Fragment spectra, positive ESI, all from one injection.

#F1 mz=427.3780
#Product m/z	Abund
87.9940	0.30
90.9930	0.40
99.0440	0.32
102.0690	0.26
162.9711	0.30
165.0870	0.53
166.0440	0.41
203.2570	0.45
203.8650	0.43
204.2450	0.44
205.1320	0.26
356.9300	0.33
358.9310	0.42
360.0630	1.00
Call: Best ion formula, uncertain: C26H51O4+. Some main peaks are unassigned, so the spectrum may be mixed. RT = 2944 s

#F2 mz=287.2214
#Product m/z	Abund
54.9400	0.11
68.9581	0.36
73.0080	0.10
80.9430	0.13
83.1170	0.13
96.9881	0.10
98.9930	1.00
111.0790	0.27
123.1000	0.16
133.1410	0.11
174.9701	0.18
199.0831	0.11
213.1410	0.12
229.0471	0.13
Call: Best ion formula, uncertain: C16H31O4+. This scan alone may not settle the call. Some main peaks are unassigned, so the spectrum may be mixed. RT = 2943 s

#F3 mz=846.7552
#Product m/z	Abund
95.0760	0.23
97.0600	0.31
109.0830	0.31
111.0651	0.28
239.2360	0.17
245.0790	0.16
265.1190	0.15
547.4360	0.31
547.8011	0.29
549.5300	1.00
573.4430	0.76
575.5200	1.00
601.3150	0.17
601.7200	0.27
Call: Best ion formula, uncertain: C53H100NO6+. RT = 2947 s

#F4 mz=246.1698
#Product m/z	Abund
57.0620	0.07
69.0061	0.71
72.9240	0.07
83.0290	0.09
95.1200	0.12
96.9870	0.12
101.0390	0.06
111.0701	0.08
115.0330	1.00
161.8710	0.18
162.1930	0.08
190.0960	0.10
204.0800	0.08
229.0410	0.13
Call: Best ion formula, uncertain: C12H24NO4+. This scan alone may not settle the call. Some main peaks are unassigned, so the spectrum may be mixed. RT = 2948 s

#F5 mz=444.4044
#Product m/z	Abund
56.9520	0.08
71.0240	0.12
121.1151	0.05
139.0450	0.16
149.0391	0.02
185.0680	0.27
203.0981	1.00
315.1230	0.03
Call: Ion formula C26H54NO4+; adduct and structure open. This scan alone may not settle the call. Some main peaks are unassigned, so the spectrum may be mixed. RT = 2942 s

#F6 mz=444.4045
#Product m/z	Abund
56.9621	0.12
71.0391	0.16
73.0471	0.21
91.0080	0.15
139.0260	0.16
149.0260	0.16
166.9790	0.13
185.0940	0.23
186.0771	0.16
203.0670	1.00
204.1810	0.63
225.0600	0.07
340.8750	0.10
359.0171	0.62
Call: Ion formula C26H54NO4+; adduct and structure open. This scan alone may not settle the call. Some main peaks are unassigned, so the spectrum may be mixed. RT = 2943 s

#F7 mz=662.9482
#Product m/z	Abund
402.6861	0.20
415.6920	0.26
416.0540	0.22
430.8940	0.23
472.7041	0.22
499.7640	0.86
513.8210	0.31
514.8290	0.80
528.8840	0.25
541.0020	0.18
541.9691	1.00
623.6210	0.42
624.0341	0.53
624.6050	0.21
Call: Likely inorganic or metal-containing ion. Confidence 0.65. RT = 2942 s

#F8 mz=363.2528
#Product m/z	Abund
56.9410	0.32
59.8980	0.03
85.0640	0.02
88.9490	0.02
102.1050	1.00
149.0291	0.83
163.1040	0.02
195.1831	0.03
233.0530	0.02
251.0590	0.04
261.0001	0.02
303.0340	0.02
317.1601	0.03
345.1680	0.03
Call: Ion formula C22H35O4+; adduct and structure open. This scan alone may not settle the call. RT = 2947 s

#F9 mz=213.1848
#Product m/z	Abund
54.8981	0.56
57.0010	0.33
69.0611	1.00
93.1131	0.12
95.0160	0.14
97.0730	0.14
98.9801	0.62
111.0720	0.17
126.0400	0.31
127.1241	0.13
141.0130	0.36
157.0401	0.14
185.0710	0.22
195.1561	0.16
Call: Best ion formula, uncertain: C13H25O2+. Some main peaks are unassigned, so the spectrum may be mixed. RT = 2947 s

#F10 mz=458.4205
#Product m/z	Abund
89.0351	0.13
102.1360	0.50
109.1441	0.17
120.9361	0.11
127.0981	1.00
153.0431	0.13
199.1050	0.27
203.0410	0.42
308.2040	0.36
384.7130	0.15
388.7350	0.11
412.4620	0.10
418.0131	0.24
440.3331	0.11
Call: Best ion formula, uncertain: C27H56NO4+. Some main peaks are unassigned, so the spectrum may be mixed. RT = 2947 s

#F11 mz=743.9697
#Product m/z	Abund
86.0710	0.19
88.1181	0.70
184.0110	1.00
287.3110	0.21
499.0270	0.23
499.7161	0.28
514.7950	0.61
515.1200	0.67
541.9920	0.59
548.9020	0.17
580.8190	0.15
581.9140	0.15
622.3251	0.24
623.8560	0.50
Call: Mass differences fit C6H10O5 to 581.9140. No confident formula. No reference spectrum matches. RT = 2947 s

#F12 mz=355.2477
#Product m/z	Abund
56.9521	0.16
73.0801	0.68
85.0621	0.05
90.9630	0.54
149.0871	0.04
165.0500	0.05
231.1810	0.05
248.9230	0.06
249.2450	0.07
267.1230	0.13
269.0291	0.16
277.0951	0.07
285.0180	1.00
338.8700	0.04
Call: Likely siloxane background ion. This scan alone may not settle the call. Confidence 0.93. RT = 2944 s

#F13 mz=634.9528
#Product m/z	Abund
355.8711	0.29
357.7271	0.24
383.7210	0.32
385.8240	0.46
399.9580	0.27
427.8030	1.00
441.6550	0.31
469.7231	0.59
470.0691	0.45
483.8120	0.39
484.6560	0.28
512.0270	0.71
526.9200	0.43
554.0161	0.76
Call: Likely inorganic or metal-containing ion. Confidence 0.65. RT = 2946 s

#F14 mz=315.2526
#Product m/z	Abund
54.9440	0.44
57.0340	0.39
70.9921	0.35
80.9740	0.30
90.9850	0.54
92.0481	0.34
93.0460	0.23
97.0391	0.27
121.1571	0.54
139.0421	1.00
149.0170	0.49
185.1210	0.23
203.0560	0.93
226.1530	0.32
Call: No confident formula. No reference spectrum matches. RT = 2948 s

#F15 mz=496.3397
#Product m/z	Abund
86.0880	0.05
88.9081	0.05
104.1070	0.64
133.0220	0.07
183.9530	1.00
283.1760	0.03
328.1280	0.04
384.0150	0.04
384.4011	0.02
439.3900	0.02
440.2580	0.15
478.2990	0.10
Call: Best ion formula, uncertain: C24H51NO7P+. Some main peaks are unassigned, so the spectrum may be mixed. RT = 2943 s

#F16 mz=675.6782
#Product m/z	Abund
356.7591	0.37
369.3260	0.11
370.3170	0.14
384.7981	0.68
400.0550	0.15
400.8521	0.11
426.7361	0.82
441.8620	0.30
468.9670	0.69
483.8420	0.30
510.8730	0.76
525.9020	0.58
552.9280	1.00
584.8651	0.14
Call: Likely inorganic or metal-containing ion. Confidence 0.65. RT = 2941 s

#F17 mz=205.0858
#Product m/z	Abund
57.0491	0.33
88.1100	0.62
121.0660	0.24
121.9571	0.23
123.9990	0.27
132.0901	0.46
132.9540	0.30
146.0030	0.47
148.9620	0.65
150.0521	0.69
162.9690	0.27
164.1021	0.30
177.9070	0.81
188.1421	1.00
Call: Best ion formula, uncertain: C12H13O3+. Some main peaks are unassigned, so the spectrum may be mixed. RT = 2947 s

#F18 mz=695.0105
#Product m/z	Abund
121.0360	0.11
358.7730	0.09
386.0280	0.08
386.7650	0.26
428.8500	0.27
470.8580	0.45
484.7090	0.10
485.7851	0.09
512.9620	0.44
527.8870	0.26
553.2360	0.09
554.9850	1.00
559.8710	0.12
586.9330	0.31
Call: Likely inorganic or metal-containing ion. Confidence 0.65. RT = 2942 s

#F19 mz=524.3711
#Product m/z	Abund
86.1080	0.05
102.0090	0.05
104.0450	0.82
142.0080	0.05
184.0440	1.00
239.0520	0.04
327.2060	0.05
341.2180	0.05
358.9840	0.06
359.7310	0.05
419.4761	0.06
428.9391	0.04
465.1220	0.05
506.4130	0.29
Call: Best ion formula, uncertain: C26H55NO7P+. RT = 2947 s

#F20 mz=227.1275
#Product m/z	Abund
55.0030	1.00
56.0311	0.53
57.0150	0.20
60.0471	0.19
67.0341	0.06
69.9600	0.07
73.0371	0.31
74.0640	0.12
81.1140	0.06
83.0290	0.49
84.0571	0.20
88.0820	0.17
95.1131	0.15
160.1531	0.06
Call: Ion formula C12H19O4+; adduct and structure open. This scan alone may not settle the call. Some main peaks are unassigned, so the spectrum may be mixed. RT = 2943 s

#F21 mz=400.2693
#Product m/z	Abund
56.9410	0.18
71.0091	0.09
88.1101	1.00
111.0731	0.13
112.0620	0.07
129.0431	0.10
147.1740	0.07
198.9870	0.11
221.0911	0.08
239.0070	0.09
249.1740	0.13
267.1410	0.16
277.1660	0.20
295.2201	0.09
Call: Best ion formula, uncertain: C21H38NO6+. This scan alone may not settle the call. Some main peaks are unassigned, so the spectrum may be mixed. RT = 2941 s

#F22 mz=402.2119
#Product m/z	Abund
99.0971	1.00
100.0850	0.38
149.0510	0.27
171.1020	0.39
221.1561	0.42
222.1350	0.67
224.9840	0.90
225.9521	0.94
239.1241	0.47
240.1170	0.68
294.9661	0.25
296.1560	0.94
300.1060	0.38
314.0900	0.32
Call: Likely siloxane background ion. This scan alone may not settle the call. Confidence 0.93. RT = 2946 s

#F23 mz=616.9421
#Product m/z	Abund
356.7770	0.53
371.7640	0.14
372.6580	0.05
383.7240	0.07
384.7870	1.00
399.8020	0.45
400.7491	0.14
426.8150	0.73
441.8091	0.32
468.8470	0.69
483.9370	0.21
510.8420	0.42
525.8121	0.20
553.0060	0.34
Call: Likely inorganic or metal-containing ion. Confidence 0.65. RT = 2943 s

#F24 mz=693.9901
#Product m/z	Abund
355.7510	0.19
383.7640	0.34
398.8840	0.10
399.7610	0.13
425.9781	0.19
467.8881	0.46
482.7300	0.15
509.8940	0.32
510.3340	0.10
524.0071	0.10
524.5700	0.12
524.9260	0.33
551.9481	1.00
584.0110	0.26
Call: Likely inorganic or metal-containing ion. Confidence 0.65. RT = 2943 s

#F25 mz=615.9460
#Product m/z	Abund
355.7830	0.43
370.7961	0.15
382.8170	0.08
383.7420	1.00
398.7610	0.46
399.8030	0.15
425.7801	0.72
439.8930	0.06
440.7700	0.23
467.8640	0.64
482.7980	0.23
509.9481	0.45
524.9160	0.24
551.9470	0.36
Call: Likely inorganic or metal-containing ion. Confidence 0.65. RT = 2946 s

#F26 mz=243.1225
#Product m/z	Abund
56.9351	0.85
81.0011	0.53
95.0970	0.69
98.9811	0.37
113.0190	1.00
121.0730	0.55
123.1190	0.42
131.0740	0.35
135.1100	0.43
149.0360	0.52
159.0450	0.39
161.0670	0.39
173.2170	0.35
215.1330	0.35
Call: Best ion formula, uncertain: C12H19O5+. This ion alone may not settle the call. Some main peaks are unassigned, so the spectrum may be mixed. RT = 2943 s

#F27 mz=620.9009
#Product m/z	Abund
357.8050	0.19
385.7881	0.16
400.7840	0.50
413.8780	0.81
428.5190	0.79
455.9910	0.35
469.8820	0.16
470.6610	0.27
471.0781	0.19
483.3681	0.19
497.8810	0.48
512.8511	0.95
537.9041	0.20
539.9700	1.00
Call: Likely inorganic or metal-containing ion. Confidence 0.65. RT = 2947 s

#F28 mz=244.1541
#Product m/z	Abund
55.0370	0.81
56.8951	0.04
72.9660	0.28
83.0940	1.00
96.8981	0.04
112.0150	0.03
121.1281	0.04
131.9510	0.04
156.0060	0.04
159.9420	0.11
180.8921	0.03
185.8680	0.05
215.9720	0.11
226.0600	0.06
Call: Ion formula C12H22NO4+; adduct and structure open. This scan alone may not settle the call. Some main peaks are unassigned, so the spectrum may be mixed. RT = 2946 s

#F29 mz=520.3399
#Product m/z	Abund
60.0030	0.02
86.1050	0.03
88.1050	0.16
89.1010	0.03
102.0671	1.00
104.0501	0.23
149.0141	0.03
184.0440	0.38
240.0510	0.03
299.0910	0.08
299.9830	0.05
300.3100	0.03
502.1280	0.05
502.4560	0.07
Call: Best ion formula, uncertain: C26H51NO7P+. Confidence 0.54. RT = 2942 s.
Fragment ions: 104.0501: C7H6N+

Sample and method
Species: Homo sapiens
Acquired on: Orbitrap Eclipse
Study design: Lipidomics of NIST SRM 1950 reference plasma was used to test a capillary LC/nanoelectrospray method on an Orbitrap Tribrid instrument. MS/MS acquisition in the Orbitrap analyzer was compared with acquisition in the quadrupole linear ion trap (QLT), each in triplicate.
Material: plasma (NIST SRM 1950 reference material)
Method: MS/MS in quadrupole linear ion trap
Title: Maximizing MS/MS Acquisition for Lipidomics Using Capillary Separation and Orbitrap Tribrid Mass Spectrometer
Keywords: lipidomics, nanoLC, tribrid instrument
Repository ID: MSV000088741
